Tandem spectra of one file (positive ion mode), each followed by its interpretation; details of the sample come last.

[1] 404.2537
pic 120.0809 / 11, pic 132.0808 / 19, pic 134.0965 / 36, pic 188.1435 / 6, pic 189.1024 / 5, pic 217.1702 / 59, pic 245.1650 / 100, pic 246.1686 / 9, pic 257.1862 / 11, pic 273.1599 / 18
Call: Likely formula C22H33N3O4 ([M+H]+, ion C22H34N3O4+). RT = 4.5 min.
Peak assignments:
- 273.1599 = C16H21N2O2+
- 257.1862 = C13H25N2O3+
- 245.1650 = C15H21N2O+
- 217.1702 = C14H21N2+
- 189.1024 = C11H13N2O+
- 188.1435 = C13H18N+
- 134.0965 = C9H12N+
- 132.0808 = C9H10N+
- 120.0809 = C8H10N+

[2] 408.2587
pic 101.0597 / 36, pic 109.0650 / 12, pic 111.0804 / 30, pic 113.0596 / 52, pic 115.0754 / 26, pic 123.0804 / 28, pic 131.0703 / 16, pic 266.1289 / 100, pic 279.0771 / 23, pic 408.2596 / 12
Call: Likely formula C19H34O8 ([M+NH4]+, ion C19H38NO8+). A better scan would help confirm this. RT = 4.9 min.
Peak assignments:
- 408.2596 = precursor
- 131.0703 = C6H11O3+
- 123.0804 = C8H11O+
- 115.0754 = C6H11O2+
- 113.0596 = C6H9O2+
- 111.0804 = C7H11O+
- 109.0650 = C7H9O+
- 101.0597 = C5H9O2+

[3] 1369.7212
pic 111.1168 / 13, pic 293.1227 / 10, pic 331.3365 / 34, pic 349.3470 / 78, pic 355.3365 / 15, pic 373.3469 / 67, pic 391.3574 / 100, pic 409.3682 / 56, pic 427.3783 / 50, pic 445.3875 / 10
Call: Fragments with one fitting formula: 111.1168 C8H15+. RT = 4.9 min

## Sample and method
Organism or sample type: Chryseobacterium sp. YR485
Mass spectrometer: Q Exactive
Preparation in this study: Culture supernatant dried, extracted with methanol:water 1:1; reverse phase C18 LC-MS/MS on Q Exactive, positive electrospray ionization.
Run details: medium: R2A; strain: Chryseobacterium sp. YR485; material: culture supernatant; extract: methanol-water (1:1); method: C18 reverse phase, positive mode, Q Exactive
Project: Populus trees 153 microbial isolates
MassIVE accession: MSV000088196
